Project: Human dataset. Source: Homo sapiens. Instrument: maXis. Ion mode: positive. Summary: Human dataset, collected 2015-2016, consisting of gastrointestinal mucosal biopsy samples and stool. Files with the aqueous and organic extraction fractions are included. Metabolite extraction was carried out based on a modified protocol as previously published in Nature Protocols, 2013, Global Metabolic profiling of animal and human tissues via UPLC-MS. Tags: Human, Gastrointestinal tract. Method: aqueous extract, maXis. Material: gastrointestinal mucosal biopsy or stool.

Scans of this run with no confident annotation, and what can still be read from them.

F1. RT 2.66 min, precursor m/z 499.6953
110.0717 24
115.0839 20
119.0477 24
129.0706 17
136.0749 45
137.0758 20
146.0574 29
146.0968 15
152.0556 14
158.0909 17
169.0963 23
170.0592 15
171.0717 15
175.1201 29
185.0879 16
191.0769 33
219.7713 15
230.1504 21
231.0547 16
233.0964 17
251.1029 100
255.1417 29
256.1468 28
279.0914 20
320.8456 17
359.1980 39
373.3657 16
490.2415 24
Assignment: By mass alone: 146.0968 C10H12N+, 129.0706 C10H9+. No formula scored well. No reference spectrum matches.

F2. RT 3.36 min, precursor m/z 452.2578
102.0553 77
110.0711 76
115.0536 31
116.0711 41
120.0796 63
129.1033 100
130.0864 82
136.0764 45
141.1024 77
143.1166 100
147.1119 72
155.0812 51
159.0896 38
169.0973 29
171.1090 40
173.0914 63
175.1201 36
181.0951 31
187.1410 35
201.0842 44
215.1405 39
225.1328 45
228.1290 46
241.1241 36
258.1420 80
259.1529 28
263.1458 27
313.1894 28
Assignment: By mass alone: 136.0764 C8H10NO+, 116.0711 C5H10NO2+, 115.0536 C9H7+, 102.0553 C4H8NO2+. Commonly read as 136.0764 (tyrosine immonium), though other structures fit. No formula scored well. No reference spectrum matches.

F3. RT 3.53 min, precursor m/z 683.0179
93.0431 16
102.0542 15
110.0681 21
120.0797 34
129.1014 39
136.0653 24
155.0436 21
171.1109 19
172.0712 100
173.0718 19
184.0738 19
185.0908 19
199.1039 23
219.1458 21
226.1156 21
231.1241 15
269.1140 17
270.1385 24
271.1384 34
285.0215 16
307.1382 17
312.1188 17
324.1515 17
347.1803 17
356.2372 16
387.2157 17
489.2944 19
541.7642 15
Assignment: By mass alone: 102.0542 C4H8NO2+. No formula scored well. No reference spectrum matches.

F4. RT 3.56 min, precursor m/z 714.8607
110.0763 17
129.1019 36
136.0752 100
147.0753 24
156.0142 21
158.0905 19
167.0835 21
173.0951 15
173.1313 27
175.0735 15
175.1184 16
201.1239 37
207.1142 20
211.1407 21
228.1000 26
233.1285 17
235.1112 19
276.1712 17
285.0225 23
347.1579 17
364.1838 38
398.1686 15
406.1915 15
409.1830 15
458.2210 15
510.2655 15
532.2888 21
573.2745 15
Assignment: By mass alone: 147.0753 C5H11N2O3+. No formula scored well. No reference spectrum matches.

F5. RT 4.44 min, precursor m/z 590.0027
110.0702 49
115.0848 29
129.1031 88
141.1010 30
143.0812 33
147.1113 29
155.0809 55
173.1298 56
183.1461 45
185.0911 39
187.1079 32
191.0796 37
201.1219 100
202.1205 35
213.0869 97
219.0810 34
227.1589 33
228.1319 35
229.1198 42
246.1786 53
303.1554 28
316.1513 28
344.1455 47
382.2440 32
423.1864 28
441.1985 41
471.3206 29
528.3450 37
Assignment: By mass alone: 147.1113 C6H15N2O2+. No formula scored well. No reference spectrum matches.

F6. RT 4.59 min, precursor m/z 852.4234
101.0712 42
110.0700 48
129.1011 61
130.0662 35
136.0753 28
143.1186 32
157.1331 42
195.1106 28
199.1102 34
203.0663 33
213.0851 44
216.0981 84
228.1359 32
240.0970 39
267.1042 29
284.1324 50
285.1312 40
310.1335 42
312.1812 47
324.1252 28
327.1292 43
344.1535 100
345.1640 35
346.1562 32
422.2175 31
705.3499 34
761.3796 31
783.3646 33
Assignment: By mass alone: 143.1186 C7H15N2O+, 101.0712 C4H9N2O+. No formula scored well. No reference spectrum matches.

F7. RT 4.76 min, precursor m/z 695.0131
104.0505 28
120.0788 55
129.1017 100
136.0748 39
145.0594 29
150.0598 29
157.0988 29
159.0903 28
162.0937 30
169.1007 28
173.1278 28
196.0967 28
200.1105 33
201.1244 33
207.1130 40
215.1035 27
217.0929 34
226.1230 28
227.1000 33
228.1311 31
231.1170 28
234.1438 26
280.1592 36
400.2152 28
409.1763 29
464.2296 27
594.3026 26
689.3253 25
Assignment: By mass alone: 169.1007 C13H13+, 145.0594 C5H9N2O3+. No formula scored well. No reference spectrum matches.

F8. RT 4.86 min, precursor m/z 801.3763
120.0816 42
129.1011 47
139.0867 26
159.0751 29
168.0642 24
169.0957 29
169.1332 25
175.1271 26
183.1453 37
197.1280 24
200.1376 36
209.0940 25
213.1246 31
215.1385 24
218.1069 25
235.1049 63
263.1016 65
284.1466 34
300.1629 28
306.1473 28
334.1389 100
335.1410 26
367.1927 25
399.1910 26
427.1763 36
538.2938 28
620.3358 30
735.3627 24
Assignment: No formula scored well. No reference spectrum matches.

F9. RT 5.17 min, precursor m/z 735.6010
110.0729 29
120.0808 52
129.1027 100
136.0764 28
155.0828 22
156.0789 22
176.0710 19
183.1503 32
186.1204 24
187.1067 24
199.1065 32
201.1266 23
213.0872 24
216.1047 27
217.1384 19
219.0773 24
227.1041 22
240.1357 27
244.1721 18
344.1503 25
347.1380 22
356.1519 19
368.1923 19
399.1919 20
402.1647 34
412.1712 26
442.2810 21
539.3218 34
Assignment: By mass alone: 136.0764 C8H10NO+. Commonly read as 136.0764 (tyrosine immonium), though other structures fit. No formula scored well. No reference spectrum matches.

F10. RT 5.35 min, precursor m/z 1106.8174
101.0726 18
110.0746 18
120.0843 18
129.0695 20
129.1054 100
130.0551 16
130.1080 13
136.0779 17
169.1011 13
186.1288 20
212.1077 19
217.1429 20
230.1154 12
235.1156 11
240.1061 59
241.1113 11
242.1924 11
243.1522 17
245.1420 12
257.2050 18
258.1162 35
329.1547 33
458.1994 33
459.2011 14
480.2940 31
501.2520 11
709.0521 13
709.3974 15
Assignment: By mass alone: 169.1011 C13H13+, 129.0695 C10H9+. No formula scored well. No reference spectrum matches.

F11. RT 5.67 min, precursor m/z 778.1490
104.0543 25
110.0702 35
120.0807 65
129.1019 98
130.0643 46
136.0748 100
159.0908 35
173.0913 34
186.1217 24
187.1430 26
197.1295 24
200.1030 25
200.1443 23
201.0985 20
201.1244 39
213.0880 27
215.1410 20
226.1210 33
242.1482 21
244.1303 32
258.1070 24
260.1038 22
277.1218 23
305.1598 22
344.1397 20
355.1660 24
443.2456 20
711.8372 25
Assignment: By mass alone: 159.0908 C10H11N2+. Commonly read as 159.0908 (tryptophan immonium), though other structures fit. No formula scored well. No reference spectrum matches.

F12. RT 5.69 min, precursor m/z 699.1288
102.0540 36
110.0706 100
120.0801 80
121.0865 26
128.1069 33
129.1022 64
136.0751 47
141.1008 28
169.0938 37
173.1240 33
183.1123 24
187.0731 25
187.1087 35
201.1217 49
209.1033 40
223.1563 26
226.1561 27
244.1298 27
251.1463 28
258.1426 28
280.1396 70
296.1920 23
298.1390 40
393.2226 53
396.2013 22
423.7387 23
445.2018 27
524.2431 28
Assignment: By mass alone: 102.0540 C4H8NO2+. No formula scored well. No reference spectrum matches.

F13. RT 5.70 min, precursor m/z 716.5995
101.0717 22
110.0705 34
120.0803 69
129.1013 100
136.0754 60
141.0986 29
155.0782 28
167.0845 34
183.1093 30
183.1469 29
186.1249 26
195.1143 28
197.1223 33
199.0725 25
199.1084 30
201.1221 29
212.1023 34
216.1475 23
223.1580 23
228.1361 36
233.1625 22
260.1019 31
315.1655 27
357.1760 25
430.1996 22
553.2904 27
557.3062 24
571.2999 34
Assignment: By mass alone: 101.0717 C4H9N2O+. No formula scored well. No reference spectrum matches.

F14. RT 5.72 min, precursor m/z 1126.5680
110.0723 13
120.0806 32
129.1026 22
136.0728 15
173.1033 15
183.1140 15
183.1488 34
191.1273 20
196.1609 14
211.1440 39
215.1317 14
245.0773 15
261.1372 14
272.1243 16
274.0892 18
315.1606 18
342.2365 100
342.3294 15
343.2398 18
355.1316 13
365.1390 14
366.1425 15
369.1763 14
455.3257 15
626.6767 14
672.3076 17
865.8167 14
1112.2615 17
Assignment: No formula scored well. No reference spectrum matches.

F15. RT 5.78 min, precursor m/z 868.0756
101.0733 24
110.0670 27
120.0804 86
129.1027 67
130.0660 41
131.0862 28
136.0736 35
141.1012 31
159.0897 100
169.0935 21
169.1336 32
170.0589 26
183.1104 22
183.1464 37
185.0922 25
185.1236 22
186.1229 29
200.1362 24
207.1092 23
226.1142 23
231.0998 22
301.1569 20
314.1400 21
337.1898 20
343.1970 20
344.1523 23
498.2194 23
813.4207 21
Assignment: By mass alone: 131.0862 C10H11+. No formula scored well. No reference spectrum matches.

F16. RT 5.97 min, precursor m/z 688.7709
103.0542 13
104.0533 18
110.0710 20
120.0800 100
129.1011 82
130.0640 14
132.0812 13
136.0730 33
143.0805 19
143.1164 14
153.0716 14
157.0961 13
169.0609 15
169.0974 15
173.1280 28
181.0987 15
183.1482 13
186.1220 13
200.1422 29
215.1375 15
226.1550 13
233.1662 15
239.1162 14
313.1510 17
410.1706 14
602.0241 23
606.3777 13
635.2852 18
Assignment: By mass alone: 132.0812 C9H10N+, 103.0542 C8H7+. No formula scored well. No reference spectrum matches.

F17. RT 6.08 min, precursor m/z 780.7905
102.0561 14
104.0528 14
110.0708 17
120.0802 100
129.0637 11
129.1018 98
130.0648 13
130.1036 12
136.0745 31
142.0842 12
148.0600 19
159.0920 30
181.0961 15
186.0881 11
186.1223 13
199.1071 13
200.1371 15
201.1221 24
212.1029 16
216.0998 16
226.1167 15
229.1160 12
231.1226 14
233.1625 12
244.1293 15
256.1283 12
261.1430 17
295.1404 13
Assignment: By mass alone: 130.0648 C9H8N+. No formula scored well. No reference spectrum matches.

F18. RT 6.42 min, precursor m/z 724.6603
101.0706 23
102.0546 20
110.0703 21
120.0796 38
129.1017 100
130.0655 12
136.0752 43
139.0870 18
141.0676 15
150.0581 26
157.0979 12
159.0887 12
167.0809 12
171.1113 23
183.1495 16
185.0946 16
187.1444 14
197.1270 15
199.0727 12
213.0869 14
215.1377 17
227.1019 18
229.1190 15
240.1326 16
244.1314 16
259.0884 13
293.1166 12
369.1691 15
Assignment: By mass alone: 139.0870 C7H11N2O+, 130.0655 C9H8N+, 102.0546 C4H8NO2+, 101.0706 C4H9N2O+. No formula scored well. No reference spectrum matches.

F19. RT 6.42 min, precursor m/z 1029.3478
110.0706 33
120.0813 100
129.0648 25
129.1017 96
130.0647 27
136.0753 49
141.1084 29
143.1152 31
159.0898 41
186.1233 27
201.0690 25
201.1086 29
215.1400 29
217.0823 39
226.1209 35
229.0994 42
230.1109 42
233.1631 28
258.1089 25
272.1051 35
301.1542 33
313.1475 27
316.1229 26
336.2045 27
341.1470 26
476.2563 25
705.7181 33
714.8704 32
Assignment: By mass alone: 130.0647 C9H8N+. Commonly read as 130.0647 (indole methylene), though other structures fit. No formula scored well. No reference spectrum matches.
